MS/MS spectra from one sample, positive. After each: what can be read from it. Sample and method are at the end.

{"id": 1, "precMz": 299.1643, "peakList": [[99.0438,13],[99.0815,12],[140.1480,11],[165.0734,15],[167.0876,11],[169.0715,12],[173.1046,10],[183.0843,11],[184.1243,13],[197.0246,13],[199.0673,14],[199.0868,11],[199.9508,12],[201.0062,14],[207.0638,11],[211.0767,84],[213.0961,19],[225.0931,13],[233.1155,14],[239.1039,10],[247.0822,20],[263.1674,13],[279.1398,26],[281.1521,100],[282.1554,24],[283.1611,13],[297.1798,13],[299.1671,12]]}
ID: Composition C19H23O3+; not identified further. Elutes at 3.8 min.

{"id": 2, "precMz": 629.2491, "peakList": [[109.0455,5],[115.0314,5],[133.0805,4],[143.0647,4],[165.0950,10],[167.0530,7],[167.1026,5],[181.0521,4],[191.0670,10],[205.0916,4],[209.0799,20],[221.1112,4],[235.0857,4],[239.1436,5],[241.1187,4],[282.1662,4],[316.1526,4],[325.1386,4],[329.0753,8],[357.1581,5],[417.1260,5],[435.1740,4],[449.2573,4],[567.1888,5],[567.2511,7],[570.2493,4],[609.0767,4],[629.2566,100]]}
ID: Likely formula C31H42O12 ([M+Na]+, ion C31H42NaO12+). Another ion of the same compound would help confirm this. Elutes at 3.8 min.
Peak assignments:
167.1026 = C8H16NaO2+
191.0670 = C9H12NaO3+
239.1436 = C17H19O+
241.1187 = C14H18NaO2+
325.1386 = C18H22NaO4+
357.1581 = C17H25O8+
435.1740 = C24H28NaO6+
449.2573 = C25H37O7+
567.2511 = C30H40NaO9+ loss of CH2O3
629.2566 = precursor

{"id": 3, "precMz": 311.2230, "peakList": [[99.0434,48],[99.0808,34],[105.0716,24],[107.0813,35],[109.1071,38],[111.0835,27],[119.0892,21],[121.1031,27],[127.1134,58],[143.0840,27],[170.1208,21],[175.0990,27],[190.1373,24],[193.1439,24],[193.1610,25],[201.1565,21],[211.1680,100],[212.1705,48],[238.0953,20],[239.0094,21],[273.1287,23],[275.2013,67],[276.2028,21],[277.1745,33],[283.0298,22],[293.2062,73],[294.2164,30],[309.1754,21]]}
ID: Ion formula probably C18H31O4+. This scan alone may not settle the call. Much of the strong signal is not assigned to this ion. Elutes at 3.8 min.

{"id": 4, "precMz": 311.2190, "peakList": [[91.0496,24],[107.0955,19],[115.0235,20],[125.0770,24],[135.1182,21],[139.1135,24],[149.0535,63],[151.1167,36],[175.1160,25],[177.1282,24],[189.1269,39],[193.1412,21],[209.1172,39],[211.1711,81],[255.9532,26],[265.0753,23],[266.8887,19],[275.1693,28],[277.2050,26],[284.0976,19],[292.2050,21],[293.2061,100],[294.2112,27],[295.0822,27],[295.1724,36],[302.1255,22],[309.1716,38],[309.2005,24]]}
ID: Ion formula probably C18H31O4+. This scan alone may not settle the call. Much of the strong signal is not assigned to this ion. Elutes at 3.8 min.

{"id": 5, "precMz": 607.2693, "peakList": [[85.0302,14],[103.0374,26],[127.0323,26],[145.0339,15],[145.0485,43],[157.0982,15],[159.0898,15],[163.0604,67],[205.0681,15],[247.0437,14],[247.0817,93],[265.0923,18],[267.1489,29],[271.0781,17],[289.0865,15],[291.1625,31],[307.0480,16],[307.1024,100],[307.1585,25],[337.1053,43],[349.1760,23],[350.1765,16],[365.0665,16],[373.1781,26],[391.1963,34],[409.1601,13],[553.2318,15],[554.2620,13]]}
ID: Likely formula C31H42O12 ([M+H]+, ion C31H43O12+). This scan alone may not settle the call. Elutes at 3.8 min.
Peak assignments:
85.0302 = C4H5O2+
103.0374 = C4H7O3+
145.0485 = C6H9O4+
163.0604 = C6H11O5+
247.0437 = C9H11O8+
247.0817 = C10H15O7+
265.0923 = C10H17O8+
271.0781 = C19H11O2+
289.0865 = C19H13O3+
291.1625 = C17H23O4+
307.0480 = C14H11O8+
307.1024 = C12H19O9+
391.1963 = C18H31O9+
553.2318 = C27H37O12+ loss of C4H6

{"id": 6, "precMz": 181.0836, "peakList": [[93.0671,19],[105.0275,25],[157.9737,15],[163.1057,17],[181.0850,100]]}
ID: Composition C10H13O3+; not identified further. This scan alone may not settle the call. Elutes at 3.8 min.

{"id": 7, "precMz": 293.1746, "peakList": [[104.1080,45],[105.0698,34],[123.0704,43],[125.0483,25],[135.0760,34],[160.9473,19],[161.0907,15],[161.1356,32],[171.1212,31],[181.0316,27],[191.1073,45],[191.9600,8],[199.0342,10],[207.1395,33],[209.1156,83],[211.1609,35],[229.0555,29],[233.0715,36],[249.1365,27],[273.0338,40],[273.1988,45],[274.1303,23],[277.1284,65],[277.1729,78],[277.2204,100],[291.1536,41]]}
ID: Low-mass fragments fit 104.1080 C5H14NO+. Often a marker: 104.1080 (choline); isomers are possible. Elutes at 3.8 min.

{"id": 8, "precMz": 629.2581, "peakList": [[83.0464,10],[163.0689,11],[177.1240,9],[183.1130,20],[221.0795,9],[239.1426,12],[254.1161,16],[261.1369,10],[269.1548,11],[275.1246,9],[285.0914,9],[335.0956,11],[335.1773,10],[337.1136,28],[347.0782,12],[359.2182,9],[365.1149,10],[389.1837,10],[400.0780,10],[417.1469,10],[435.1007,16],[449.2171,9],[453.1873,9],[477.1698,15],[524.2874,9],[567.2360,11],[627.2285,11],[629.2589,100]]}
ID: Ion formula probably C31H42NaO12+. Another ion of the same compound would help confirm this. Elutes at 3.9 min.
Peak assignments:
83.0464 = C3H8NaO+
177.1240 = C10H18NaO+
269.1548 = C18H21O2+
275.1246 = C14H20NaO4+
347.0782 = C17H15O8+
389.1837 = C18H29O9+
477.1698 = C22H30NaO10+
629.2589 = precursor

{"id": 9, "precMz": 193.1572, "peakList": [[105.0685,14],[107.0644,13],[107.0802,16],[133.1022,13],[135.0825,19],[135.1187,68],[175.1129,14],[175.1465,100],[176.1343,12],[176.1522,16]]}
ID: Precursor loses H2O to 175.1465. Candidate ion formulas, none certain: C13H21O+, score 0.94. The first would be C13H20O as [M+H]+. If C13H21O+: assigned ions: 175.1465 C13H19+, 135.1187 C10H15+, 133.1022 C10H13+, 105.0685 C8H9+. Elutes at 3.9 min.

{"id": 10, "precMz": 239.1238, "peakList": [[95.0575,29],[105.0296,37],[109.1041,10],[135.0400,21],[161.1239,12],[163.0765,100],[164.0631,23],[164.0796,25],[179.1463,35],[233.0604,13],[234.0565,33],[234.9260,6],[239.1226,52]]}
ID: Ion formula probably C11H20NaO4+. Another ion of the same compound would help confirm this. Elutes at 3.9 min.

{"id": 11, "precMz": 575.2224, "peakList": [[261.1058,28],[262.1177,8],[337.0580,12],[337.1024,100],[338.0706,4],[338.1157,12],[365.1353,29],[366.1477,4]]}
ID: Ion formula probably C31H36NaO9+. Elutes at 4.0 min.
Peak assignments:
337.0580 = C15H13O9+
337.1024 = C18H18NaO5+

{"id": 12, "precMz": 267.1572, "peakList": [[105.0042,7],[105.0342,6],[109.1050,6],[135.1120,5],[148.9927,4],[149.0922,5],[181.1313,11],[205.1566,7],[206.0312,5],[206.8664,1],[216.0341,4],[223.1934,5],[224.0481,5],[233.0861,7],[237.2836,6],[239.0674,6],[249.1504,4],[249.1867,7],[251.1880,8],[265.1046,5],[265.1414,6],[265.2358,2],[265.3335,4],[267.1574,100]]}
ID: Ion formula probably C15H23O4+. This scan alone may not settle the call. Elutes at 4.0 min.

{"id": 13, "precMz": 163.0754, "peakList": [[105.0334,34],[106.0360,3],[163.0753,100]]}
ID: Composition C10H11O2+; not identified further. May be an in-source fragment. Elutes at 4.0 min.
Peak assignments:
105.0334 = C7H5O+ loss of C3H6O
163.0753 = precursor

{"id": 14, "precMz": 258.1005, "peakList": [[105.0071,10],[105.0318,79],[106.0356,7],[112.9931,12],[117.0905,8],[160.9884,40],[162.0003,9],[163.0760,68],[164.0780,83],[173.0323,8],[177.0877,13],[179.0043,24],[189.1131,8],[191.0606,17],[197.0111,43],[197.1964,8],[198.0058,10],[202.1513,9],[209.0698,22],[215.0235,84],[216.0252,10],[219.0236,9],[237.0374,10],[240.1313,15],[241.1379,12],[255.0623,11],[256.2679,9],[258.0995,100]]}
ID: Likely calcium adduct ion: CaC10H20NO4+. Elutes at 4.0 min.

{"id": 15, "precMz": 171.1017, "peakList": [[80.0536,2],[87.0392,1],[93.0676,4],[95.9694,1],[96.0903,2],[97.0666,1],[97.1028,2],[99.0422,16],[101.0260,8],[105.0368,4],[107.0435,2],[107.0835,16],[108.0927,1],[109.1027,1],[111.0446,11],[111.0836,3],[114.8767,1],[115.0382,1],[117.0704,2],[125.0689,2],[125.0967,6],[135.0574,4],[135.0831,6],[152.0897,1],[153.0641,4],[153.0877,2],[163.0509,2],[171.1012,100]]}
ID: Composition C9H15O3+; not identified further. This scan alone may not settle the call. Elutes at 4.0 min.

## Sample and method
Sample origin: Homo sapiens
Instrument: maXis
Study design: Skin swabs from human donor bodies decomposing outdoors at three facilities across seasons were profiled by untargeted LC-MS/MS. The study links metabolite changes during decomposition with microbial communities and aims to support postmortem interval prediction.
Clinical group: deceased
Extract: 80% methanol
Method: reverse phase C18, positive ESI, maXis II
Material: skin swab
Treatment: decomposition of donor body outdoors
Dataset: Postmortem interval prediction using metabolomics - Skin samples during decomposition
